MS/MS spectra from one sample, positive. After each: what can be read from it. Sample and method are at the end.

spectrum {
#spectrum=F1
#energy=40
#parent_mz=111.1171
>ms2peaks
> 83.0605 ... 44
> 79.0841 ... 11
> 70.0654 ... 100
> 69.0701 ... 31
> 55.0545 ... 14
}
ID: Neutral losses: C3H6 to 69.0701. Small ions: 69.0701 C5H9+, 55.0545 C4H7+. The spectrum may be mixed. Observed at 1228 s.

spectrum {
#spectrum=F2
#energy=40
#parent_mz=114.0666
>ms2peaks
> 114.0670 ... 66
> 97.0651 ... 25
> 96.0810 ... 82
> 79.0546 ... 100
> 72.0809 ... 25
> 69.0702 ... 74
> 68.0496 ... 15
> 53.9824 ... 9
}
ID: Ion formula probably C4H8N3O+. This spectrum alone may not be enough to confirm it. The spectrum may be mixed. Observed at 1227 s.

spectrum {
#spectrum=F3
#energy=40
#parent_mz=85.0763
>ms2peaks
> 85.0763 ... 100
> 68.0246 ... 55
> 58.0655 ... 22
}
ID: Composition C4H9N2+; not identified further. A better scan would help confirm this. Observed at 1228 s.

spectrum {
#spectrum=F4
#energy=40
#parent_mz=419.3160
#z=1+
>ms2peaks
> 367.9256 ... 6
> 209.9878 ... 5
> 149.0237 ... 100 (C8H5O3+)
> 127.1484 ... 7 (C9H19+)
> 88.9005 ... 5
> 85.1013 ... 51 (C6H13+)
> 81.0686 ... 5
> 71.0857 ... 71 (C5H11+)
> 57.0702 ... 31 (C4H9+)
}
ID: Ion C26H43O4+, likely [M+H]+ of C26H42O4; structure open. Class: Benzene and substituted derivatives. Observed at 1231 s.
Ranked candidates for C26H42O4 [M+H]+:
  Diisononyl phthalate, CC(C)CCCCCCOC(=O)c1ccccc1C(=O)OCCCCCCC(C)C: 30%
  Bis(3,5,5-trimethylhexyl) phthalate, CC(CCOC(=O)c1ccccc1C(=O)OCCC(C)CC(C)(C)C)CC(C)(C)C: 5%
  bis(2,4-dimethylheptyl) benzene-1,2-dicarboxylate, CCCC(C)CC(C)COC(=O)c1ccccc1C(=O)OCC(C)CC(C)CCC: 3%
  not listed: 62%

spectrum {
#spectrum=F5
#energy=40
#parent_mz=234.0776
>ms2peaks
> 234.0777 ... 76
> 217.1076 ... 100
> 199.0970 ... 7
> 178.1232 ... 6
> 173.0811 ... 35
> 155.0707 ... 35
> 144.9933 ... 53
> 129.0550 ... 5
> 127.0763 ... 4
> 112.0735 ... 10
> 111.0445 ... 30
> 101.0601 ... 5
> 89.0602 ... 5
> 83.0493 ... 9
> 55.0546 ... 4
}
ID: Ion formula probably C7H17NNaO4S+. The spectrum may be mixed. Observed at 1227 s.

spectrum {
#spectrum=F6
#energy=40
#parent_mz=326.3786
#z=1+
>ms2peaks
> 326.3786 ... 100 (C22H48N+ (precursor))
> 186.2218 ... 12 (C12H28N+ (C10H20 lost))
> 184.2069 ... 2 (C12H26N+ (C10H22 lost))
> 174.9932 ... 3
> 104.9990 ... 1
> 98.9845 ... 13
> 89.0597 ... 1
> 88.0755 ... 1
> 85.1019 ... 1 (C6H13+)
> 71.0860 ... 1 (C5H11+)
> 58.0655 ... 1 (C3H8N+)
> 57.0701 ... 4 (C4H9+)
> 56.0779 ... 1
> 55.0546 ... 1 (C4H7+)
> 50.0191 ... 1
}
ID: Composition C22H48N+; not identified further. Class: Organonitrogen compounds. Observed at 1229 s.

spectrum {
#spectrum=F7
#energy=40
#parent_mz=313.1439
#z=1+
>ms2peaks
> 193.1342 ... 11
> 165.1393 ... 3
> 149.0236 ... 40 (C8H5O3+ (C11H16O lost))
> 105.0449 ... 3
> 91.0544 ... 100 (C7H7+)
> 56.0499 ... 2
}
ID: Likely Benzyl butyl phthalate, CCCCOC(=O)c1ccccc1C(=O)OCc1ccccc1 or a close isomer (C19H20O4, [M+H]+). Class: Benzene and substituted derivatives. Observed at 1229 s.
Ranked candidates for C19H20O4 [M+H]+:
  Benzyl butyl phthalate, CCCCOC(=O)c1ccccc1C(=O)OCc1ccccc1: 86%
  not listed: 14%

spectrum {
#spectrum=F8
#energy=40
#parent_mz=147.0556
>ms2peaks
> 147.0558 ... 100 (C8H7N2O+ (precursor))
> 130.0295 ... 14
> 119.0609 ... 6 (C7H7N2+ (CO lost))
> 91.0544 ... 7 (C7H7+ (CN2O lost))
> 84.9120 ... 6
}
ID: Ion C8H7N2O+, likely [M+H]+ of C8H6N2O; structure open. The spectrum may be mixed. Observed at 1230 s.
Ranked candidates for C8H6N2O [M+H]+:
  3H-cinnolin-4-one, O=C1CN=Nc2ccccc21: 26%
  2-cyanobenzamide, N#Cc1ccccc1C(N)=O: 4%
  3-(2-amino-3-pyridinyl)prop-2-ynal, Nc1ncccc1C#CC=O: 4%
  not listed: 66%

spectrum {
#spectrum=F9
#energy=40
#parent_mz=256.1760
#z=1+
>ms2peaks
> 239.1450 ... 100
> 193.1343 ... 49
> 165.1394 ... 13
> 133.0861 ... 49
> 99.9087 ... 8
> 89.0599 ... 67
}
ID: Ion formula probably C10H26NO6+. This spectrum alone may not be enough to confirm it. Observed at 1228 s.

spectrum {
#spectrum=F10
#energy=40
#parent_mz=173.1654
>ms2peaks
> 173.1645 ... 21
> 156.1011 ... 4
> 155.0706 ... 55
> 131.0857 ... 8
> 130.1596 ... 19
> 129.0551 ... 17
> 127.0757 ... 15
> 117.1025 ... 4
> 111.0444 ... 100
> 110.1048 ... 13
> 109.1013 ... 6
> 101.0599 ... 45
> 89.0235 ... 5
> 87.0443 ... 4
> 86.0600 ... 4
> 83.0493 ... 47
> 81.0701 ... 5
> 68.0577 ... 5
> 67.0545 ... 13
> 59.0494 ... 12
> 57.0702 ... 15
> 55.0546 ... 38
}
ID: Ion C9H21N2O+, likely [M+H]+ of C9H20N2O; structure open. The spectrum may be mixed. Observed at 1227 s.

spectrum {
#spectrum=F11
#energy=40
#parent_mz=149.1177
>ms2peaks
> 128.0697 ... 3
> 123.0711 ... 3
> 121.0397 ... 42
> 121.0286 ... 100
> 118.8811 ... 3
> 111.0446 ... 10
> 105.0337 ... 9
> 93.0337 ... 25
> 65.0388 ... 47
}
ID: Ion formula probably C7H17O3+. The spectrum may be mixed. Observed at 1227 s.

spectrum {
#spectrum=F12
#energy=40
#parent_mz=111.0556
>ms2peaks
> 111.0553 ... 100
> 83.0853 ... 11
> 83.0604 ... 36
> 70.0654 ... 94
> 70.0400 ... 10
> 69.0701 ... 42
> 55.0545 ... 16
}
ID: Ion C5H7N2O+, likely [M+H]+ of C5H6N2O; structure open. The spectrum may be mixed. Observed at 1230 s.

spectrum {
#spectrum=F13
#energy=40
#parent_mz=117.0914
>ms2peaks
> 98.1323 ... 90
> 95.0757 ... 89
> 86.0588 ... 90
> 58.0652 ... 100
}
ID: Ion C6H13O2+, likely [M+H]+ of C6H12O2; structure open. Much of the strong signal is not assigned to this ion. Observed at 1226 s.

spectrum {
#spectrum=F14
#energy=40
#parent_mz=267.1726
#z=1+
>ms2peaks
> 267.1741 ... 3 (C12H28O4P+ (precursor))
> 249.1622 ... 3
> 228.2788 ... 5
> 211.1110 ... 3
> 155.0478 ... 9 (C4H12O4P+ (C8H16 lost))
> 112.0763 ... 5
> 98.9845 ... 100 (H4O4P+ (C12H24 lost))
> 88.9782 ... 4
> 69.0701 ... 3
> 57.0704 ... 3
}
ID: [M+H]+ of C12H27O4P, probably Tributyl phosphate, CCCCOP(=O)(OCCCC)OCCCC. Class: Organic phosphoric acids and derivatives. Observed at 1226 s.
Ranked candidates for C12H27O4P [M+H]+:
  Tributyl phosphate, CCCCOP(=O)(OCCCC)OCCCC: 90%
  not listed: 10%

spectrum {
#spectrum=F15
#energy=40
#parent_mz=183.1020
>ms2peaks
> 183.1015 ... 57 (C10H15O3+ (precursor))
> 166.1743 ... 19
> 155.1069 ... 41 (C9H15O2+ (CO lost))
> 127.0156 ... 43
> 123.0803 ... 41 (C8H11O+ (C2H4O2 lost))
> 119.0859 ... 18 (C9H11+ (CH2O2 + H2O lost))
> 116.9708 ... 20
> 113.0967 ... 21 (C7H13O+ (C3H2O2 lost))
> 109.1013 ... 25 (C8H13+ (C2H2O3 lost))
> 105.0337 ... 94 (C7H5O+ (C3H10O2 lost))
> 99.0441 ... 39 (C5H7O2+ (C5H8O lost))
> 98.9844 ... 100
> 95.0854 ... 62 (C7H11+ (C3H4O3 lost))
> 95.0494 ... 27 (C6H7O+ (C4H8O2 lost))
> 85.0650 ... 20 (C5H9O+ (C5H6O2 lost))
> 81.0701 ... 35 (C6H9+ (C4H6O3 lost))
> 69.0700 ... 37 (C5H9+ (C5H6O3 lost))
}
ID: Composition C10H15O3+; not identified further. Observed at 1231 s.

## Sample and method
MS platform: Thermo Q Exactive HF-X Orbitrap
Preparation in this study: Serum extracted with 10 volumes ice-cold 80% methanol with 13C6-hippuric acid internal standard; HILIC (SeQuant ZIC-pHILIC) LC-MS on Q Exactive HF-X, full MS with polarity switching; pooled QC with data-dependent MS/MS.
Run details: run type: pooled QC; method: positive ion data-dependent MS/MS; chromatography: HILIC; SeQuant ZIC- pHILIC (150 x 2.1mm,5um); material: Blood (serum)
Title: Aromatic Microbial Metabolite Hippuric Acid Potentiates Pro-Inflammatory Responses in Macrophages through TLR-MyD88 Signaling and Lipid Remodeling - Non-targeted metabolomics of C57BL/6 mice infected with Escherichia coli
